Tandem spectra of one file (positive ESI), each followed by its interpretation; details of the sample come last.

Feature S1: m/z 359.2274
**intense** 127.0875	141.1021 [C7H13N2O+]	146.1179 [C7H16NO2+]	166.0855 [C9H12NO2+ loss of C7H19N3O3]	169.0987	186.1231 [C8H16N3O2+ loss of C8H15NO3]	201.1234 [C9H17N2O3+ loss of C7H14N2O2]	357.1904
**moderate** 95.0885	109.0645 [C7H9O+]	119.0856 [C9H11+]	121.0643 [C8H9O+]	135.0801 [C9H11O+]	137.0974	145.0991	153.0881	156.1027 [C8H14NO2+]	157.0965 [C7H13N2O2+]	163.1108 [C11H15O+ loss of C5H16N4O4]	165.0905 [C10H13O2+ loss of C6H18N4O3]	175.1076 [C7H15N2O3+ loss of C9H16N2O2]	177.0923	179.1066 [C11H15O2+ loss of C5H16N4O3]	183.1138	187.1059	189.0911 [C12H13O2+ loss of C4H18N4O3]	191.1100	195.1397	197.0927 [C9H13N2O3+ loss of C7H18N2O2]	200.1396 [C9H18N3O2+ loss of C7H13NO3]	202.1239	209.1211	226.1054 [C9H14N4O3+•]	227.1355 [C6H19N4O5+ loss of C10H12]	260.1591 [C11H22N3O4+ loss of C5H9NO]	307.1647
Call: Tentative composition C16H31N4O5+. This spectrum alone may not be enough to confirm it. (p = 0.65). Elutes at 183 s.

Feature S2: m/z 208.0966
**intense** 120.0808 [C8H10N+ phenylalanine immonium]
**moderate** 95.0869	103.0550 [C8H7+ loss of C3H7NO3]	121.0851	149.0960 [C10H13O+ loss of CHNO2]
**faint** 99.0811	104.0558	105.0699	107.0480	107.0838	108.0933	109.0651	109.1035	119.0855	123.0796	129.0700	133.0655	133.1024	135.0806	135.1173	149.0604	151.1132	174.1023	191.1058
Call: Likely N-acetylphenylalanine, CC(=O)NC(Cc1ccccc1)C(=O)O (C11H13NO3, [M+H]+). (p = 0.87). Elutes at 172 s.
Ranked candidates for C11H13NO3 [M+H]+: 87% N-acetylphenylalanine, CC(=O)NC(Cc1ccccc1)C(=O)O | 13% not listed

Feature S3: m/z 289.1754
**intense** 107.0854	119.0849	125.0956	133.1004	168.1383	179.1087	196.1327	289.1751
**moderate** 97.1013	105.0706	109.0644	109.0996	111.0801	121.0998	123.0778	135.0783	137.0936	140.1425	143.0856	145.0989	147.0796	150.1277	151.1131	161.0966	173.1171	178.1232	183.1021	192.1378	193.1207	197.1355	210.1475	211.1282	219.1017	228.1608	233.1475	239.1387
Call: Mass differences fit C6H6 to 211.1282. Low-mass fragments fit 173.1171 C9H17O3+, 168.1383 C10H18NO+, 150.1277 C10H16N+, 140.1425 C9H18N+, 133.1004 C10H13+, 119.0849 C9H11+, 107.0854 C8H11+, 105.0706 C8H9+, 97.1013 C7H13+. Formula candidates: C13H25N2O5+, score 0.36. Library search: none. Elutes at 183 s.

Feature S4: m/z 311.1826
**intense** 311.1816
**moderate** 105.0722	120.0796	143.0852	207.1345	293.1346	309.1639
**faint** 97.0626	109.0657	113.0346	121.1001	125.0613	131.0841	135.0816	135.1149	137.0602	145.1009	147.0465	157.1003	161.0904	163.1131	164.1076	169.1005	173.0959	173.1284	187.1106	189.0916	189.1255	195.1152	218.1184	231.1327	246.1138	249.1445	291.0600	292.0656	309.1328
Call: Low-mass fragments fit 173.1284 C8H17N2O2+, 169.1005 C13H13+, 157.1003 C12H13+, 145.1009 C11H13+, 143.0852 C11H11+. Formula: undetermined. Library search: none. Elutes at 186 s.

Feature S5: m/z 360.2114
**intense** 120.0796	141.1020 [C7H13N2O+]	155.1165	166.0878	183.1118 [C9H15N2O2+ loss of C7H15NO4]	187.1065	200.1389 [C9H18N3O2+ loss of C7H12O4]	201.1225 [C9H17N2O3+ loss of C7H13NO3]	211.1042	212.0916 [C10H14NO4+ loss of C6H16N2O2]	213.1233 [C10H17N2O3+ loss of C6H13NO3]	229.1163	263.1368
**moderate** 107.0854 [C8H11+]	116.0706 [C5H10NO2+]	133.0994	135.0800 [C9H11O+]	138.0885	145.1028	156.0997	159.1178	161.0952 [C11H13O+ loss of C5H17N3O5]	163.1127	165.0928	167.1029 [C5H15N2O4+ loss of C11H15NO2]	169.1015 [C13H13+ loss of C3H17N3O6]	171.1146	177.0911 [C11H13O2+ loss of C5H17N3O4]	179.1040	184.1164	193.0863 [C11H13O3+ loss of C5H17N3O3]	205.1238	214.1313	223.1347	228.1296	266.1749 [C15H24NO3+ loss of CH6N2O3]
Call: Tentative composition C16H30N3O6+. This scan alone may not settle the call. (p = 0.81). Elutes at 173 s.

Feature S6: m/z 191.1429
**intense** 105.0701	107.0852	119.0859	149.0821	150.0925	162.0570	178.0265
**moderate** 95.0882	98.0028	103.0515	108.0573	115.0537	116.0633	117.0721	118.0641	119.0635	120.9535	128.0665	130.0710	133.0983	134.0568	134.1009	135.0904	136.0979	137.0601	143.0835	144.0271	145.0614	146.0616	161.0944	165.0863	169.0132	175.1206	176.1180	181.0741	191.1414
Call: Tentative composition C13H19O+. Some main peaks are unassigned, so the spectrum may be mixed. Elutes at 173 s.

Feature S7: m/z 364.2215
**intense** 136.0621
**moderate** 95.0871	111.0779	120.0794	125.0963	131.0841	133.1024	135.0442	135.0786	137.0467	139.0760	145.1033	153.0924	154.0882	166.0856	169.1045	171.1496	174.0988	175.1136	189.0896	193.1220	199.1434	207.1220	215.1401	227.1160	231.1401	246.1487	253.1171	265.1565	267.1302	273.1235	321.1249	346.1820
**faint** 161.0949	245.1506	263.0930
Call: Low-mass fragments fit 171.1496 C9H19N2O+, 139.0760 C8H11O2+, 125.0963 C8H13O+. Formula: undetermined. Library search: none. Elutes at 181 s.

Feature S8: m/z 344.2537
**intense** 185.1647 [C10H21N2O+ loss of C7H13NO3]
**moderate** 107.0846 [C8H11+]	109.0660	111.0827	119.0835	123.0786	125.0980	131.0887	132.1003	135.0807 [C9H11O+]	135.1178	136.0612 [C4H10NO4+]	147.1175 [C11H15+ loss of C6H19N3O4]	157.1002 [C12H13+ loss of C5H21N3O4]	161.0953 [C11H13O+ loss of C6H21N3O3]	165.0917 [C10H13O2+ loss of C7H21N3O2]	173.0957 [C12H13O+ loss of C5H21N3O3]	173.1292 [C8H17N2O2+ loss of C9H17NO2]	183.0993 [C8H13N3O2+•]	186.1677	187.1128	187.1402	193.1261	197.1354	205.1231	207.1051	213.1582	219.1395	231.1695 [C11H23N2O3+ loss of C6H11NO]	233.1485 [C10H21N2O4+ loss of C7H13N]	245.1865 [C12H25N2O3+ loss of C5H9NO]	261.1468	289.1830	293.1353	328.1779	342.1958
Call: Tentative composition C17H34N3O4+. (p = 0.84). Elutes at 185 s.
Ranked candidates for C17H33N3O4 [M+H]+: 5% Val-Ile-Leu, CCC(C)C(NC(=O)C(N)C(C)C)C(=O)NC(CC(C)C)C(=O)O | 4% Ile-Val-Leu, CCC(C)C(N)C(=O)NC(C(=O)NC(CC(C)C)C(=O)O)C(C)C | 4% Leu-Val-Leu, CC(C)CC(N)C(=O)NC(C(=O)NC(CC(C)C)C(=O)O)C(C)C | 4% Leu-Val-Ile, CCC(C)C(NC(=O)C(NC(=O)C(N)CC(C)C)C(C)C)C(=O)O | 83% not listed

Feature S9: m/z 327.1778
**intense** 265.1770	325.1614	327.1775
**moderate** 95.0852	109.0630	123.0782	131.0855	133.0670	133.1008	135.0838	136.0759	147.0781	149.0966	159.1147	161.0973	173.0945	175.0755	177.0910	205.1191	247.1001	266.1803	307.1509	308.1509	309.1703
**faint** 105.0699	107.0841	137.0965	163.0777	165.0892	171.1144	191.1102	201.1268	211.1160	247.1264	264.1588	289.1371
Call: Low-mass fragments fit 149.0966 C10H13O+, 136.0759 C8H10NO+, 133.1008 C10H13+, 131.0855 C10H11+, 95.0852 C7H11+. Formula candidates: C15H28NaO6+, score 0.09. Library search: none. Elutes at 184 s.

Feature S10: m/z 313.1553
**intense** 120.0805 [C8H10N+ loss of C10H11NO3]	311.1820
**moderate** 95.0256	103.0545 [C8H7+]	119.0845 [C9H11+ loss of C9H10N2O3]	121.0841	311.1458
**faint** 105.0689	113.0351	123.0778	133.0976	135.1163	137.0977	145.1010	146.0572	151.0770	159.0819	159.1164	161.1315	163.1099	165.0905	167.0716	173.0997	175.1123	182.0044	184.1102	200.0201	207.1343	215.1063	219.1355	221.1206	249.0854	249.1544	277.1516	293.1379	295.1622
Call: Likely formula C18H20N2O3 ([M+H]+, ion C18H21N2O3+). This scan alone may not settle the call. (p = 0.77). Elutes at 185 s.
Ranked candidates for C18H20N2O3 [M+H]+: 41% Phe-Phe, NC(Cc1ccccc1)C(=O)NC(Cc1ccccc1)C(=O)O | 59% not listed

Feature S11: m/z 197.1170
**intense** 105.0700 [C8H9+ loss of C3H8O3]	107.0831	133.1004 [C10H13+ loss of CH2O2 + H2O]	179.1053
**moderate** 95.0876	97.0643 [C6H9O+ loss of C5H8O2]	108.0899	109.0672	109.0994	111.0782	113.0593 [C6H9O2+ loss of C5H8O]	119.0473	119.0864	121.1035	131.0823	134.1043	135.0803 [C9H11O+ loss of C2H6O2]	135.1165 [C10H15+ loss of CH2O3]	137.0960 [C9H13O+ loss of C2H4O2]	143.0876	149.0934	161.0977	162.0955	169.1010	180.1084	197.1191 [C11H17O3+ (precursor)]
**faint** 99.0454	116.0011	117.0715	131.0513	136.0845	146.0698	152.0635	154.0963	163.0400	182.0840
Call: Likely Loliolide, CC1(C)CC(O)CC2(C)OC(=O)C=C12 (C11H16O3, [M+H]+). Class: Benzofurans. This scan alone may not settle the call. (p = 0.79). Elutes at 186 s.
Ranked candidates for C11H16O3 [M+H]+: 79% Loliolide, CC1(C)CC(O)CC2(C)OC(=O)C=C12 | 21% not listed

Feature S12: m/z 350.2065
**intense** 120.0802 [C8H10N+]	157.1330 [C8H17N2O+ loss of C10H11NO3]	166.0835
**moderate** 109.0665	125.0949	133.1032	135.0814	136.0635 [C7H8N2O+•]	139.1176	145.0975 [C6H13N2O2+]	146.0575	149.0958 [C10H13O+]	149.1296	153.0988	155.0834	161.0957 [C11H13O+ loss of C7H15N3O3]	165.0867 [C5H13N2O4+ loss of C13H15N]	169.0990	171.1154	173.1314 [C13H17+ loss of C5H11N3O4]	175.1110 [C12H15O+ loss of C6H13N3O3]	179.0388	185.0966 [C13H13O+ loss of C5H15N3O3]	186.1343	187.1152	189.0893	192.0316	207.0985	257.0450	259.1289	272.1280 [C16H18NO3+ loss of C2H10N2O]	293.1336	297.1850	299.1160	334.1674	335.1490
Call: Tentative composition C18H28N3O4+. (p = 0.63). Elutes at 187 s.
Ranked candidates for C18H27N3O4 [M+H]+: 6% Ala-Leu-Phe, CC(C)CC(NC(=O)C(C)N)C(=O)NC(Cc1ccccc1)C(=O)O | 5% Ala-Ile-Phe, CCC(C)C(NC(=O)C(C)N)C(=O)NC(Cc1ccccc1)C(=O)O | 5% CCC(NC(=O)C(N)C(C)C)C(=O)NC(Cc1ccccc1)C(=O)O (in silico) | 3% Leu-Ala-Phe, CC(C)CC(N)C(=O)NC(C)C(=O)NC(Cc1ccccc1)C(=O)O | 81% not listed

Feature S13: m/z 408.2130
**intense** 120.0805 [C8H10N+]	197.1288 [C10H17N2O2+]	215.1383 [C10H19N2O3+ loss of C10H11NO3]
**moderate** 102.0566	107.0869	121.0832	121.0991	129.0656 [C5H9N2O2+]	147.0788	166.0866 [C9H12NO2+]	170.1182 [C9H16NO2+]	175.1149	183.1094	198.1307	208.0958 [C11H14NO3+]	213.1247	216.1425	231.1150	276.1324	277.1211 [C19H17O2+ loss of CH13N3O4]	279.1738	391.2152	408.2082 [C20H30N3O6+ (precursor)]
**faint** 103.0555	105.0705 [C8H9+]	110.0739	153.0914 [C9H13O2+]	159.0837	165.0932	171.0793	186.0924	187.1085 [C8H15N2O3+]	189.0917 [C12H13O2+]	207.1012 [C12H15O3+]	229.1243	389.1914
Call: [M+H]+ of C20H29N3O6; a weak lead is Glu-Ile-Phe, CCC(C)C(NC(=O)C(N)CCC(=O)O)C(=O)NC(Cc1ccccc1)C(=O)O or something close to it. Class: Polypeptides. (p = 0.52). Elutes at 182 s.
Ranked candidates for C20H29N3O6 [M+H]+: 22% Glu-Ile-Phe, CCC(C)C(NC(=O)C(N)CCC(=O)O)C(=O)NC(Cc1ccccc1)C(=O)O | 5% Glu-Leu-Phe, CC(C)CC(NC(=O)C(N)CCC(=O)O)C(=O)NC(Cc1ccccc1)C(=O)O | 73% not listed

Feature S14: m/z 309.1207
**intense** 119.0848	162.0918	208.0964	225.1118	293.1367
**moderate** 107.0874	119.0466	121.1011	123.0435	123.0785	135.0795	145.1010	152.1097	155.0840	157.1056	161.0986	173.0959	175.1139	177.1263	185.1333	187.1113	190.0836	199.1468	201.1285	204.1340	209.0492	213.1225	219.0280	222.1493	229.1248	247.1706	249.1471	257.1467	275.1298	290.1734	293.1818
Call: Low-mass fragments fit 145.1010 C11H13+, 121.1011 C9H13+, 119.0848 C9H11+. Formula: undetermined. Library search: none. Elutes at 178 s.

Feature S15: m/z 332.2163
**intense** 109.0643 [C7H9O+]	132.1027 [C6H14NO2+]	157.1012 [C12H13+ loss of C3H17N3O5]	173.1287 [C8H17N2O2+ loss of C7H13NO3]	199.1803 [C11H23N2O+ loss of C4H7NO4]	219.1308
**moderate** 125.0600 [C7H9O2+]	128.1029	133.0993	135.0801 [C9H11O+ loss of C6H19N3O4]	139.0767	139.1117 [C9H15O+ loss of C6H15N3O4]	151.0778	153.0910 [C9H13O2+ loss of C6H17N3O3]	163.0749 [C10H11O2+ loss of C5H19N3O3]	163.1124 [C11H15O+ loss of C4H15N3O4]	173.0994	175.1093 [C10H13N3+•]	179.1086	181.0502 [C9H9O4+ loss of C6H21N3O]	183.1007 [C10H15O3+ loss of C5H15N3O2]	187.1467	190.0503	193.1213 [C12H17O2+ loss of C3H13N3O3]	200.1826	203.0767	203.1053	207.1071	209.1158	227.1078	227.1275 [C12H19O4+ loss of C3H11N3O]	233.1220	245.0937	272.1811	315.1560	316.1881 [C14H26N3O5+ loss of CH4]
Call: Composition C15H30N3O5+; not identified further. This scan alone may not settle the call. (p = 0.90). Elutes at 174 s.
Ranked candidates for C15H29N3O5 [M+H]+: 8% Ser-Leu-Leu, CC(C)CC(NC(=O)C(CC(C)C)NC(=O)C(N)CO)C(=O)O | 8% Thr-Val-Leu, CC(C)CC(NC(=O)C(NC(=O)C(N)C(C)O)C(C)C)C(=O)O | 5% Ser-Ile-Ile, CCC(C)C(NC(=O)C(NC(=O)C(N)CO)C(C)CC)C(=O)O | 4% Leu-Ser-Leu, CC(C)CC(N)C(=O)NC(CO)C(=O)NC(CC(C)C)C(=O)O | 4% Ser-Leu-Ile, CCC(C)C(NC(=O)C(CC(C)C)NC(=O)C(N)CO)C(=O)O | 71% not listed

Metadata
Organism or sample type: Atta texana
Mass spectrometer: maXis
This injection: method: C18 reversed phase LC, maXis Q-TOF, ESI positive; material: fungus garden; extract: dichloromethane-methanol (2:1); setting: fungus garden layer A
Study: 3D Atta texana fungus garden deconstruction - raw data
